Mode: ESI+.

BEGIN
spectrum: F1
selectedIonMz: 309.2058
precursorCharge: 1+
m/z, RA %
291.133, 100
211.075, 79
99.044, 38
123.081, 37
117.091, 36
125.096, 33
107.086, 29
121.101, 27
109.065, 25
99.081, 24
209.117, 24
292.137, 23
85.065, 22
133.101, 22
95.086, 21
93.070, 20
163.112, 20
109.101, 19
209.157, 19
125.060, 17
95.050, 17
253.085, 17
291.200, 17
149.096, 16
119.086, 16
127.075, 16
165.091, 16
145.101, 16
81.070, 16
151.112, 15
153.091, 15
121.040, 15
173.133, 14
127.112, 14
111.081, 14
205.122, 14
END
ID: The ion is C18H29O4+. (p = 0.99). tR 174 s.
Annotated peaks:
  209.117: C12H17O3+
  205.122: C13H17O2+
  173.133: C13H17+
  165.091: C10H13O2+
  163.112: C11H15O+
  153.091: C9H13O2+
  151.112: C10H15O+
  149.096: C10H13O+
  145.101: C11H13+
  133.101: C10H13+
  127.112: C8H15O+
  127.075: C7H11O2+
  125.060: C7H9O2+
  121.101: C9H13+
  119.086: C9H11+
  117.091: C6H13O2+
  111.081: C7H11O+
  109.101: C8H13+
  109.065: C7H9O+
  107.086: C8H11+
  99.081: C6H11O+
  99.044: C5H7O2+
  95.086: C7H11+
  95.050: C6H7O+
  93.070: C7H9+
  85.065: C5H9O+
  81.070: C6H9+

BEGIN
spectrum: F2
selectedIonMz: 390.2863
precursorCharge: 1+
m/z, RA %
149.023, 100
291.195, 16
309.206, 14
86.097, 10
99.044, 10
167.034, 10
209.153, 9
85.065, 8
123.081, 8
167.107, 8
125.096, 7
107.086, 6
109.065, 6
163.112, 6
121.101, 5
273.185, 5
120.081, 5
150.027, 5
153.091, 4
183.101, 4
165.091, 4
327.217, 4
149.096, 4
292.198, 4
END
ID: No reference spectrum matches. No formula scored well. Small ions: 163.112 C11H15O+, 121.101 C9H13+, 120.081 C8H10N+, 109.065 C7H9O+, 107.086 C8H11+, 99.044 C5H7O2+, 86.097 C5H12N+, 85.065 C5H9O+. tR 174 s.

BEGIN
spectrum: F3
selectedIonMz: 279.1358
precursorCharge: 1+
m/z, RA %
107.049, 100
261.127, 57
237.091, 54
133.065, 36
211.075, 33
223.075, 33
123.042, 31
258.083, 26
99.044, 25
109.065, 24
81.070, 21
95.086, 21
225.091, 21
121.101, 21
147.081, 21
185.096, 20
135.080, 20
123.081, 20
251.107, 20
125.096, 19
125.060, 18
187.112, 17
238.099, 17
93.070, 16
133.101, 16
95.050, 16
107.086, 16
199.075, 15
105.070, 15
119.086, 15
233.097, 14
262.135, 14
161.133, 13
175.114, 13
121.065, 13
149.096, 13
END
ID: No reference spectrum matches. No formula scored well. Small ions: 161.133 C12H17+, 149.096 C10H13O+, 133.101 C10H13+, 125.060 C7H9O2+, 121.101 C9H13+, 121.065 C8H9O+, 119.086 C9H11+, 109.065 C7H9O+, 107.086 C8H11+, 107.049 C7H7O+, 105.070 C8H9+, 99.044 C5H7O2+, 95.086 C7H11+, 95.050 C6H7O+, 93.070 C7H9+, 81.070 C6H9+. tR 174 s.

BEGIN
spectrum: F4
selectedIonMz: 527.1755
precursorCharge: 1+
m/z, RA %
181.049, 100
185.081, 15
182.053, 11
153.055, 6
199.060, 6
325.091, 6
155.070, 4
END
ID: Tentatively COc1cc(C(=O)OCC2OC(Oc3cc(OC)c(OC)c(OC)c3)C(O)C(O)C2O)cc(OC)c1O or a related isomer (C24H30O13, [M+H]+). Class: Tannins. (p = 0.53). tR 175 s.
Annotated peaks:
  325.091: C15H17O8+
  199.060: C9H11O5+
  185.081: C9H13O4+
  181.049: C9H9O4+
  155.070: C8H11O3+
  153.055: C8H9O3+
Possible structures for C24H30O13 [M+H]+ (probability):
  COc1cc(C(=O)OCC2OC(Oc3cc(OC)c(OC)c(OC)c3)C(O)C(O)C2O)cc(OC)c1O, p=0.12
  COc1cc(OC)c(OC2OC(COC(=O)c3cc(OC)c(O)c(OC)c3)C(O)C(O)C2O)c(OC)c1 (in silico), p=0.04
  something else, p=0.84

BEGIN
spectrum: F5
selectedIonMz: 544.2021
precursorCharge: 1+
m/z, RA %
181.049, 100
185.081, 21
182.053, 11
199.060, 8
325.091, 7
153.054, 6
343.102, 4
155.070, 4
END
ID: Tentatively COc1cc(C(=O)OCC2OC(Oc3cc(OC)c(OC)c(OC)c3)C(O)C(O)C2O)cc(OC)c1O or a related isomer (C24H30O13, [M+NH4]+). Class: Tannins. (p = 0.53). tR 175 s.
Annotated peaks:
  343.102: C15H19O9+
  325.091: C15H17O8+
  199.060: C9H11O5+
  185.081: C9H13O4+
  181.049: C9H9O4+
  155.070: C8H11O3+
  153.054: C8H9O3+
Possible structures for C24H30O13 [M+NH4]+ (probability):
  COc1cc(C(=O)OCC2OC(Oc3cc(OC)c(OC)c(OC)c3)C(O)C(O)C2O)cc(OC)c1O, p=0.38
  something else, p=0.62

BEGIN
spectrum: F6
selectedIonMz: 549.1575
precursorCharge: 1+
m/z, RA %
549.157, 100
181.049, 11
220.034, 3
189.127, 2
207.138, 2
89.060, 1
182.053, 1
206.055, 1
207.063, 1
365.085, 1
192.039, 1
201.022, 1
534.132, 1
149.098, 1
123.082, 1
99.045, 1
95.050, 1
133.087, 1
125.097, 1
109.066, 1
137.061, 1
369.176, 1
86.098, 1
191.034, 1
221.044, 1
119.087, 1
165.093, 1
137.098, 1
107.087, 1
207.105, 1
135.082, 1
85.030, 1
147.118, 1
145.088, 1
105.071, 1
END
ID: Tentatively COc1cc(C(=O)OCC2OC(Oc3cc(OC)c(OC)c(OC)c3)C(O)C(O)C2O)cc(OC)c1O or a related isomer (C24H30O13, [M+Na]+). (p = 0.52). tR 176 s.
Annotated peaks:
  549.157: C24H30NaO13+ precursor
  365.085: C15H18NaO9+
  221.044: C11H9O5+
  220.034: C9H9NaO5+•
  207.138: C13H19O2+
  207.063: C9H12NaO4+
  206.055: C9H11NaO4+•
  191.034: C10H7O4+
  189.127: C13H17O+
  181.049: C9H9O4+
  105.071: C8H9+
  89.060: C4H9O2+
Possible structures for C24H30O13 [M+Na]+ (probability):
  COc1cc(C(=O)OCC2OC(Oc3cc(OC)c(OC)c(OC)c3)C(O)C(O)C2O)cc(OC)c1O, p=0.19
  COc1cc(OC)c(OC2OC(COC(=O)c3cc(OC)c(O)c(OC)c3)C(O)C(O)C2O)c(OC)c1 (in silico), p=0.03
  something else, p=0.78

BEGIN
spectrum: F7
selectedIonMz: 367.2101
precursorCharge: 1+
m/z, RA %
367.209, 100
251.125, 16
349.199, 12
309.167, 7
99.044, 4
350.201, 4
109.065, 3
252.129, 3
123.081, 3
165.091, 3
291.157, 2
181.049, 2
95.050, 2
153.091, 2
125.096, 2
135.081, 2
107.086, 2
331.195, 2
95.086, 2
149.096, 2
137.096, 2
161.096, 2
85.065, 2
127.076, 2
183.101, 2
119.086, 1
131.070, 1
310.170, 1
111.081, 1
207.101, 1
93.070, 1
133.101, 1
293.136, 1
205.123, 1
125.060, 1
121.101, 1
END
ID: Tentative composition C18H32NaO6+. Another ion of the same compound would help confirm this. (p = 0.90). tR 176 s.
Annotated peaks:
  367.209: C18H32NaO6+ precursor
  349.199: C18H30NaO5+ (H2O lost)
  309.167: C15H26NaO5+ (C3H6O lost)
  293.136: C14H22NaO5+ (C4H10O lost)
  291.157: C15H24NaO4+ (C3H8O2 lost)
  251.125: C12H20NaO4+
  183.101: C10H15O3+
  181.049: C9H9O4+
  165.091: C10H13O2+
  161.096: C11H13O+
  153.091: C9H13O2+
  149.096: C10H13O+
  137.096: C9H13O+
  133.101: C10H13+
  131.070: C6H11O3+
  127.076: C7H11O2+
  125.060: C7H9O2+
  121.101: C9H13+
  119.086: C9H11+
  111.081: C7H11O+
  109.065: C7H9O+
  107.086: C8H11+
  99.044: C5H7O2+
  95.086: C7H11+
  95.050: C6H7O+
  93.070: C7H9+
  85.065: C5H9O+

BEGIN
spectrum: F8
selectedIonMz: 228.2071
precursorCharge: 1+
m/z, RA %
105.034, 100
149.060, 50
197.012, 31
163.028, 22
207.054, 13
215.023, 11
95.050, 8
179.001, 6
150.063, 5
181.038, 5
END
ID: Tentative composition C12H26N3O+. This scan alone may not settle the call. Much of the strong signal is not assigned to this ion. tR 177 s.

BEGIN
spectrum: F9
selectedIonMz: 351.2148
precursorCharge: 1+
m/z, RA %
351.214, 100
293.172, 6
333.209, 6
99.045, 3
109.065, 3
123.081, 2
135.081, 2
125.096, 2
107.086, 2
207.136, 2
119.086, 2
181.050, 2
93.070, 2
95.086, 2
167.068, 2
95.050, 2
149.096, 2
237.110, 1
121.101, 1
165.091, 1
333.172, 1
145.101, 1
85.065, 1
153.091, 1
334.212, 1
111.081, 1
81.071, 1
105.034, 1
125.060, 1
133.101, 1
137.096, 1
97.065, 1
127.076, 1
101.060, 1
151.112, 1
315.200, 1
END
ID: Likely formula C18H32O5 ([M+Na]+, ion C18H32NaO5+). This scan alone may not settle the call. (p = 0.82). tR 177 s.
Annotated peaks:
  351.214: C18H32NaO5+ precursor
  293.172: C15H26NaO4+ (C3H6O lost)
  237.110: C11H18NaO4+
  207.136: C11H20NaO2+
  167.068: C7H12NaO3+
  165.091: C10H13O2+
  153.091: C9H13O2+
  151.112: C10H15O+
  149.096: C10H13O+
  145.101: C11H13+
  137.096: C9H13O+
  133.101: C10H13+
  127.076: C7H11O2+
  125.060: C7H9O2+
  121.101: C9H13+
  119.086: C9H11+
  111.081: C7H11O+
  109.065: C7H9O+
  107.086: C8H11+
  105.034: C7H5O+
  101.060: C5H9O2+
  99.045: C5H7O2+
  97.065: C6H9O+
  95.086: C7H11+
  95.050: C6H7O+
  93.070: C7H9+
  85.065: C5H9O+
  81.071: C6H9+
Possible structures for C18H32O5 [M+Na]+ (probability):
  12-(5-ethyloxolan-2-yl)-7,12-dihydroxydodec-9-enoic acid, CCC1CCC(C(O)CC=CCC(O)CCCCCC(=O)O)O1, p=0.11
  CCC(O)C1CC(O)C(CC=CCCCCCCCC(=O)O)O1, p=0.04
  something else, p=0.85

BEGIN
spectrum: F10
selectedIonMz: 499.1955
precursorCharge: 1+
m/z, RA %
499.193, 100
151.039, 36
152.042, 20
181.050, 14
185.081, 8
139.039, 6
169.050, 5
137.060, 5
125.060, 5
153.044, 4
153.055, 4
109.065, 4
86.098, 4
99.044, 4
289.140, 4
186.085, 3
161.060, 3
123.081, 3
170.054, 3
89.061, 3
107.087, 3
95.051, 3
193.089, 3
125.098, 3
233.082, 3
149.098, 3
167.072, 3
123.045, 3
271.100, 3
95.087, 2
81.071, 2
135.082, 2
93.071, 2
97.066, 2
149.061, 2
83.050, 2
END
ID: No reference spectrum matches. No formula scored well. Small ions: 153.055 C8H9O3+, 139.039 C7H7O3+, 125.060 C7H9O2+, 109.065 C7H9O+, 99.044 C5H7O2+. tR 178 s.

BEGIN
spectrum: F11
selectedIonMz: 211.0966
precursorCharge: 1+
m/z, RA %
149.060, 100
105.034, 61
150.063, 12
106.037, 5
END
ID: [M+H]+ of C11H14O4, probably 2-(2-Hydroxyethoxy)ethyl benzoate, O=C(OCCOCCO)c1ccccc1. Class: Benzene and substituted derivatives. (p = 0.76). tR 178 s.
Annotated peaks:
  149.060: C9H9O2+ (C2H6O2 lost)
  105.034: C7H5O+ benzoyl
Possible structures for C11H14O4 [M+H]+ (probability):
  2-(2-Hydroxyethoxy)ethyl benzoate, O=C(OCCOCCO)c1ccccc1, p=0.76
  something else, p=0.24

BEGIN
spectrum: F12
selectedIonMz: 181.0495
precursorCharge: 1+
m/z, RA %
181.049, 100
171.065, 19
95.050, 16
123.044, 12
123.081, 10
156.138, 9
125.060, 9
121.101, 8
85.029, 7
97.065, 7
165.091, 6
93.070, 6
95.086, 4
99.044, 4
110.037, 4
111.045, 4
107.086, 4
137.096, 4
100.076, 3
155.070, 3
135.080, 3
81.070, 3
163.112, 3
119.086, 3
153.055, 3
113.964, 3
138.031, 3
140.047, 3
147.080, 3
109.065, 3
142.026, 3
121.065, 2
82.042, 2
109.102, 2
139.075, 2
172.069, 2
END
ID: The ion is C9H9O4+. Possibly formed in the source. tR 178 s.

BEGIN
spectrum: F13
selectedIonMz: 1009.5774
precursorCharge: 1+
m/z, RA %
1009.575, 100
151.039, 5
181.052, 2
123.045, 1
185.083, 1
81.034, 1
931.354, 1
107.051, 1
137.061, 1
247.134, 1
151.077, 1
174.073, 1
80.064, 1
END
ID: Tentative composition C44H90NaO23+. Another ion of the same compound would help confirm this. tR 179 s.

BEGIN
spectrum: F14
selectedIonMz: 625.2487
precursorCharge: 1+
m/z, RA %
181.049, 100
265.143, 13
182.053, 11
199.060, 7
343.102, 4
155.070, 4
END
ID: Tentatively COc1cc(C(=O)OCC2OC(OC3CC4(C)COC(C)(C3)C4(O)C=CC(C)=CC(=O)O)C(O)C(O)C2O)cc(OC)c1O or a related isomer (C30H40O14, [M+H]+). (p = 0.64). tR 179 s.
Annotated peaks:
  343.102: C15H19O9+
  265.143: C15H21O4+
  199.060: C9H11O5+
  181.049: C9H9O4+
  155.070: C8H11O3+
Possible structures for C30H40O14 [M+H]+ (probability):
  COc1cc(C(=O)OCC2OC(OC3CC4(C)COC(C)(C3)C4(O)C=CC(C)=CC(=O)O)C(O)C(O)C2O)cc(OC)c1O, p=0.64
  something else, p=0.36

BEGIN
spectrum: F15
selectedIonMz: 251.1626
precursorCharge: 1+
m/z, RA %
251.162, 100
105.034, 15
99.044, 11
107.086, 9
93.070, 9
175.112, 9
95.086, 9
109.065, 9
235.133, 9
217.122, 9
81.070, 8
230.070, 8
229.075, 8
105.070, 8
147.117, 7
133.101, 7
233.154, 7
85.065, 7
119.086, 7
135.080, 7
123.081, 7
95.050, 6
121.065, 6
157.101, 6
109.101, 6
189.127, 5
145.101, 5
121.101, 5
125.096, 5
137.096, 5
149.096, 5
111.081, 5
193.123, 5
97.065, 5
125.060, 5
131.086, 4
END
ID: Tentative composition C13H24NaO3+. (p = 0.58). tR 180 s.
Annotated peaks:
  251.162: C13H24NaO3+ precursor
  149.096: C10H13O+
  147.117: C11H15+
  145.101: C11H13+
  137.096: C9H13O+
  133.101: C10H13+
  131.086: C10H11+
  125.060: C7H9O2+
  121.101: C9H13+
  121.065: C8H9O+
  119.086: C9H11+
  111.081: C7H11O+
  109.101: C8H13+
  109.065: C7H9O+
  107.086: C8H11+
  105.070: C8H9+
  99.044: C5H7O2+
  97.065: C6H9O+
  95.086: C7H11+
  95.050: C6H7O+
  93.070: C7H9+
  85.065: C5H9O+
  81.070: C6H9+

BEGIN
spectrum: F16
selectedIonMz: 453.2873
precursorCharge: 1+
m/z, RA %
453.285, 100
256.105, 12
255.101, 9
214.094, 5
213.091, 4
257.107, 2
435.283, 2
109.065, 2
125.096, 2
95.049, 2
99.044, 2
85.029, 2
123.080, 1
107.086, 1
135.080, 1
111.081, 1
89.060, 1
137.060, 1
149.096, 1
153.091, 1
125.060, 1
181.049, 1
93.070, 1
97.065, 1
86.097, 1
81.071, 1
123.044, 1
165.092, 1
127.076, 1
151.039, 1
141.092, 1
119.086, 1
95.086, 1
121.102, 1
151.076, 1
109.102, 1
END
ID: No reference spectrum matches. No formula scored well. Small ions: 151.076 C9H11O2+, 141.092 C8H13O2+, 127.076 C7H11O2+, 125.060 C7H9O2+, 123.044 C7H7O2+, 121.102 C9H13+, 119.086 C9H11+, 111.081 C7H11O+, 109.065 C7H9O+, 107.086 C8H11+, 99.044 C5H7O2+, 97.065 C6H9O+, 95.049 C6H7O+, 93.070 C7H9+, 89.060 C4H9O2+, 85.029 C4H5O2+. tR 181 s.

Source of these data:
Listed for the study as a whole: Homo sapiens, environmental samples
Mass spectrometer: Orbitrap (Q-Exactive)
Preparation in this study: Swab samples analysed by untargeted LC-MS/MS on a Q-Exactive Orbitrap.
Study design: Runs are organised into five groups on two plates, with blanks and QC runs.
Material: swab
